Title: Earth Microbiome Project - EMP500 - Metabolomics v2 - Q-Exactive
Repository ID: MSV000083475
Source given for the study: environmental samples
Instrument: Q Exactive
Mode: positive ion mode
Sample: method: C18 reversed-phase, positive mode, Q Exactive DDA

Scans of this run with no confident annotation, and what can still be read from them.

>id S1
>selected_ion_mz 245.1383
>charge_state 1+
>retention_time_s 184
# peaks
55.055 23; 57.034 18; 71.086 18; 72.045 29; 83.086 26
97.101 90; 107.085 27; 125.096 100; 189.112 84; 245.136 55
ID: Mass differences fit C6H10O5 to 83.086. Fragments with one fitting formula: 125.096 C8H13O+, 107.085 C8H11+, 97.101 C7H13+, 83.086 C6H11+, 72.045 C3H6NO+. No confident formula. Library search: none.

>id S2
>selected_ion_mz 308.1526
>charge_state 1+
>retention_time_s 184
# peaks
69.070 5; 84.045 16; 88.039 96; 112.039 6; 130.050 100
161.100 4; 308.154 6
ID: A weak lead: FA 11:1;O amide of taurine, C13H25NO5S, [M+H]+. A better scan would help confirm this.

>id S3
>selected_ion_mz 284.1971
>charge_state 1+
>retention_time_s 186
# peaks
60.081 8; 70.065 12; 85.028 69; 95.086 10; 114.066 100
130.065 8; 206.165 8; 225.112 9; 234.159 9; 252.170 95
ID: Mass differences fit CH4O to 252.170. Likely formula C14H25N3O3 ([M+H]+, ion C14H26N3O3+).

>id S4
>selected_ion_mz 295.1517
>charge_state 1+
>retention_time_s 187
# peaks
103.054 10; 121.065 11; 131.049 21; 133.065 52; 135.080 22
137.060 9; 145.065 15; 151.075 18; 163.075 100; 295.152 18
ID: Ion formula probably C14H24NaO5+. This ion alone may not settle the call.

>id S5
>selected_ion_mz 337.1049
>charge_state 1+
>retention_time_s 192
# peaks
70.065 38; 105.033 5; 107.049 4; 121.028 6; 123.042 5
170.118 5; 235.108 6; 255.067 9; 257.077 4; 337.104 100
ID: Fragments with one fitting formula: 170.118 C9H16NO2+, 107.049 C7H7O+, 70.065 C4H8N+. No confident formula. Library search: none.

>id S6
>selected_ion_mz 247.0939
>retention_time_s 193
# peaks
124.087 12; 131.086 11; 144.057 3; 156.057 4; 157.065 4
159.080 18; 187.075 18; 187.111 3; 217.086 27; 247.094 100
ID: Likely formula C12H16O4 ([M+Na]+, ion C12H16NaO4+). This ion alone may not settle the call.

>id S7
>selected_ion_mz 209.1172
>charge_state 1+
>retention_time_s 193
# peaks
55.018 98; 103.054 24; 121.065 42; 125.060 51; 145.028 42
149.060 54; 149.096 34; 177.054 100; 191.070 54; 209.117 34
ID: Mass differences fit C2H4O2 to 149.096. Ion formula C12H17O3+; adduct and structure open.

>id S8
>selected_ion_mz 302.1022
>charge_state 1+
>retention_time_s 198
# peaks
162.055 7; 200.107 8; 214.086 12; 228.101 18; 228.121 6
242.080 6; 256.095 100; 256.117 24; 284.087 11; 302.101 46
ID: Mass differences fit C2H2O3 to 228.101. Likely formula C16H15NO5 ([M+H]+, ion C16H16NO5+).

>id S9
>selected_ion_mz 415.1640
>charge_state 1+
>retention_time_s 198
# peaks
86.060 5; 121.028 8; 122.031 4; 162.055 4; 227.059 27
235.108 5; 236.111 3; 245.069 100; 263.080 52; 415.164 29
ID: Ranked ion formulas (unconfirmed): C17H27N4O6S+, score 0.28. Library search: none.

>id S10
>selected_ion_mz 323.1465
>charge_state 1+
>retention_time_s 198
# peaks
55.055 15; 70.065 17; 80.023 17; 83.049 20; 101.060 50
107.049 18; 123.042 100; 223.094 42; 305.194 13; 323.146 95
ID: Fragments with one fitting formula: 107.049 C7H7O+, 101.060 C5H9O2+, 83.049 C5H7O+, 70.065 C4H8N+, 55.055 C4H7+. No confident formula. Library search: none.

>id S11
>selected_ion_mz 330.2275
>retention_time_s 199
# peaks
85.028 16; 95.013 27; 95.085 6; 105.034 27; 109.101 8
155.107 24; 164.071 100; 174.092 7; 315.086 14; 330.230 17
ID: Ion formula probably C17H32NO5+.
Structure candidates for C17H28O5 [M+NH4]+, most likely first: Arteether, CCOC1OC2OC3(C)CCC4C(C)CCC(C1C)C24OO3: 10% | none of these: 90%

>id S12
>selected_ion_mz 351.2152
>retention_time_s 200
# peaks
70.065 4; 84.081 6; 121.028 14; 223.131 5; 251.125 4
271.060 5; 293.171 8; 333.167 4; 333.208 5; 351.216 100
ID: Fragments with one fitting formula: 84.081 C5H10N+, 70.065 C4H8N+. No confident formula. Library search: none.

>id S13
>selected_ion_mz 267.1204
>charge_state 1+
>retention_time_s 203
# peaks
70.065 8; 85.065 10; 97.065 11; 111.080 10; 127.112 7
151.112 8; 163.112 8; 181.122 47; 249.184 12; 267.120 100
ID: Fragments with one fitting formula: 151.112 C10H15O+, 111.080 C7H11O+, 97.065 C6H9O+, 85.065 C5H9O+, 70.065 C4H8N+. No confident formula. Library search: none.

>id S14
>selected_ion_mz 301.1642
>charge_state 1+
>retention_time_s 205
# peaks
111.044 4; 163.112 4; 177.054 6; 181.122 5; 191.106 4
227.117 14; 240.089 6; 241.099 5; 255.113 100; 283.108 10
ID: Ion formula C15H25O6+; adduct and structure open. A better scan would help confirm this. Much of the strong signal is not assigned to this ion.

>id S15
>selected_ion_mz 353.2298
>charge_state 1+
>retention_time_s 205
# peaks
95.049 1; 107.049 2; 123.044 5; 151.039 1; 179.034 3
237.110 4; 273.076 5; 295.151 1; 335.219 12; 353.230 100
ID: Mass differences fit H2O to 335.219. Ion formula probably C18H34NaO5+. A better scan would help confirm this.

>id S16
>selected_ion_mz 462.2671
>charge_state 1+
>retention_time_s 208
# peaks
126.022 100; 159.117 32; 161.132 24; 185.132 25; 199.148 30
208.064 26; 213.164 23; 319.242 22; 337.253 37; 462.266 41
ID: Ion formula probably C26H40NO4S+.

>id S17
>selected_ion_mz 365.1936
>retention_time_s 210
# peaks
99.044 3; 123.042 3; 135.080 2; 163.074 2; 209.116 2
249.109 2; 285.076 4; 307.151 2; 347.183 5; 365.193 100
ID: Mass differences fit H2O to 347.183. Peaks explained: 347.183 C18H28NaO5+, 99.044 C5H7O2+. Ion formula probably C18H30NaO6+.

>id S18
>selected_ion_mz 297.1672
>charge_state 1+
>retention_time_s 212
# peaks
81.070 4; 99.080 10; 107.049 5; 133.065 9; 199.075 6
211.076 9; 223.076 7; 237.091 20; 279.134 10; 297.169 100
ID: Ion formula probably C14H26NaO5+. This spectrum alone may not be enough to confirm it.

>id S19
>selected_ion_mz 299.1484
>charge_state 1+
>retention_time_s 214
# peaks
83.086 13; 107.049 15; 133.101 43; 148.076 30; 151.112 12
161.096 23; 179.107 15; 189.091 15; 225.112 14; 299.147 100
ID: Likely formula C15H22O6 ([M+H]+, ion C15H23O6+). A better scan would help confirm this.

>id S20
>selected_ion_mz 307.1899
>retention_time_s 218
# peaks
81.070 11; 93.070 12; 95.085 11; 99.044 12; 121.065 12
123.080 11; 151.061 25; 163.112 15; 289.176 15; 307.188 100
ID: Fragments with one fitting formula: 163.112 C11H15O+, 123.080 C8H11O+, 121.065 C8H9O+, 99.044 C5H7O2+, 93.070 C7H9+. No confident formula. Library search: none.

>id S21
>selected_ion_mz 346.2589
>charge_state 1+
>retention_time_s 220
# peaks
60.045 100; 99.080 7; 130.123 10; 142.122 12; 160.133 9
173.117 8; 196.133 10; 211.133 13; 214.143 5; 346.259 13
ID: Likely formula C18H35NO5 ([M+H]+, ion C18H36NO5+). A better scan would help confirm this.

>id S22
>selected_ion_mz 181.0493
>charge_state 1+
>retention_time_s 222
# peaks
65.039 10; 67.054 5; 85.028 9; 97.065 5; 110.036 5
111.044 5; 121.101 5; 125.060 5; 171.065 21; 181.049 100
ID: [M+H-H2O]+ of C9H10O5; best candidate, uncertain: Syringic acid, COc1cc(C(=O)O)cc(OC)c1O.
Structure candidates for C9H10O5 [M+H-H2O]+, most likely first: Syringic acid, COc1cc(C(=O)O)cc(OC)c1O: 56% | 3-Hydroxy-4,5-dimethoxybenzoic acid, COc1cc(C(=O)O)cc(O)c1OC: 5% | none of these: 39%

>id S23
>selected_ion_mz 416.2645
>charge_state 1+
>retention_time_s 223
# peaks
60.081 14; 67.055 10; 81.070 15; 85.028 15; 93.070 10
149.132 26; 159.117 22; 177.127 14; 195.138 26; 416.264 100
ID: Likely formula C21H37NO7 ([M+H]+, ion C21H38NO7+). Class: Fatty Acyls.

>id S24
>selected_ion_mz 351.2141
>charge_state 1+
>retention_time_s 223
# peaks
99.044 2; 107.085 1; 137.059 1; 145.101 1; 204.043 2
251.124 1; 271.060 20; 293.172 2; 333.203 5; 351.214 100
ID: Mass differences fit H2O to 333.203. Ion formula probably C18H32NaO5+. A better scan would help confirm this.

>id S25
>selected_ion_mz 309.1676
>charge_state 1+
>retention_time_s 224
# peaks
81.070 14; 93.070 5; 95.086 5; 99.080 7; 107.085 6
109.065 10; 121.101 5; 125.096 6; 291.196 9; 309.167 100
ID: Fragments with one fitting formula: 125.096 C8H13O+, 109.065 C7H9O+, 107.085 C8H11+, 99.080 C6H11O+, 81.070 C6H9+. No confident formula. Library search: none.

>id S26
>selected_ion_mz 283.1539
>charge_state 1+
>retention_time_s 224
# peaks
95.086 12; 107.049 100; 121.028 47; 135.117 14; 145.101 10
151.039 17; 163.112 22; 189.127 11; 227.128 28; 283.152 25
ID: Likely formula C15H22O5 ([M+H]+, ion C15H23O5+).

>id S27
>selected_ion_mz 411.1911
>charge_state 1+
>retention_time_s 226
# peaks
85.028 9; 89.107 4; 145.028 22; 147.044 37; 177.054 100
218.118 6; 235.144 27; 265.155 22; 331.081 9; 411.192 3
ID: [M+H]+ of C23H26N2O5; best candidate, uncertain: COc1cc(C=CC(=O)NCCCCNC(=O)C=Cc2ccc(O)cc2)ccc1O. Class: Cinnamic acids and derivatives.
Structure candidates for C23H26N2O5 [M+H]+, most likely first: COc1cc(C=CC(=O)NCCCCNC(=O)C=Cc2ccc(O)cc2)ccc1O: 70% | Coumaroyl feruloylputrescine, COc1cc(C=CC(=O)N(CCCCN)C(=O)C=Cc2ccc(O)cc2)ccc1O: 4% | none of these: 26%

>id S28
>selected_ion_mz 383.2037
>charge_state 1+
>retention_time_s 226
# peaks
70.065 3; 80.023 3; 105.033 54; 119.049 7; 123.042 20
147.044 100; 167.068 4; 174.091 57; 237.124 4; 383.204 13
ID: Ion formula probably C18H32NaO7+. A better scan would help confirm this.
Structure candidates for C18H32O7 [M+Na]+, most likely first: Tributyl citrate, CCCCOC(=O)CC(O)(CC(=O)OCCCC)C(=O)OCCCC: 35% | none of these: 65%

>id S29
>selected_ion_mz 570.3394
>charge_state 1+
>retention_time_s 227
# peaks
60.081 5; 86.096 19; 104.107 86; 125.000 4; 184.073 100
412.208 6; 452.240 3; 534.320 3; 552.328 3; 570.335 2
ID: Fragment formulas: 412.208 C17H35NO8P+, 184.073 C5H15NO4P+, 104.107 C5H14NO+, 86.096 C5H12N+. A weak lead: LPC 18:1;O3, C26H52NO10P, [M+H]+.

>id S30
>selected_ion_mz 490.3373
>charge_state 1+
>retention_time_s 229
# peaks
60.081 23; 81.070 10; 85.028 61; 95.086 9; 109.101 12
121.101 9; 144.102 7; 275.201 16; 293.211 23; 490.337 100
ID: Fragment formulas: 121.101 C9H13+, 109.101 C8H13+, 95.086 C7H11+, 85.028 C4H5O2+, 81.070 C6H9+, 60.081 C3H10N+. A weak lead: CAR 18:1;O4, C25H47NO8, [M+H]+.

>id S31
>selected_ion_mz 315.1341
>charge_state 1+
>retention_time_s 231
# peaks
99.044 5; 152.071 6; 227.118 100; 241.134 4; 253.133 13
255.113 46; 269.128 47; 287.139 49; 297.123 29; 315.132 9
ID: Mass differences fit H2O to 297.123, CO to 287.139, CH2O2 to 269.128, C2H4O2 to 255.113. Tentatively C=CC1=C(C)C(=O)NC1=Cc1[nH]c(C=O)c(CCC(=O)O)c1C or a related isomer (C17H18N2O4, [M+H]+). Class: Tetrapyrroles and derivatives.
Structure candidates for C17H18N2O4 [M+H]+, most likely first: C=CC1=C(C)C(=O)NC1=Cc1[nH]c(C=O)c(CCC(=O)O)c1C: 41% | C=CC1=C(C)C(=Cc2[nH]c(C=O)c(CCC(=O)O)c2C)NC1=O: 23% | none of these: 36%

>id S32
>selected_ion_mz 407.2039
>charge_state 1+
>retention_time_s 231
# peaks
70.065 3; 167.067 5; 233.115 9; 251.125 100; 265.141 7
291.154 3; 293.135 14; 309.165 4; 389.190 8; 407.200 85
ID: No confident formula. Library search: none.

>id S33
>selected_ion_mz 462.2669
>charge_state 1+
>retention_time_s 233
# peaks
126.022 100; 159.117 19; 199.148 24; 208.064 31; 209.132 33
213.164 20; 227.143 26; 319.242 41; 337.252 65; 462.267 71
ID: Peaks explained: 337.252 C24H33O+, 126.022 C2H8NO3S+. Ion formula probably C26H40NO4S+.

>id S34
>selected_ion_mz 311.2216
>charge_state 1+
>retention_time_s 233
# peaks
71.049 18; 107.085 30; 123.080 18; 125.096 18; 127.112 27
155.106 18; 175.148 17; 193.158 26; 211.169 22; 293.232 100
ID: Assigned ions: 211.169 C13H23O2+, 193.158 C13H21O+, 127.112 C8H15O+, 123.080 C8H11O+, 107.085 C8H11+, 71.049 C4H7O+. Ion formula probably C18H31O4+. May be an in-source fragment.
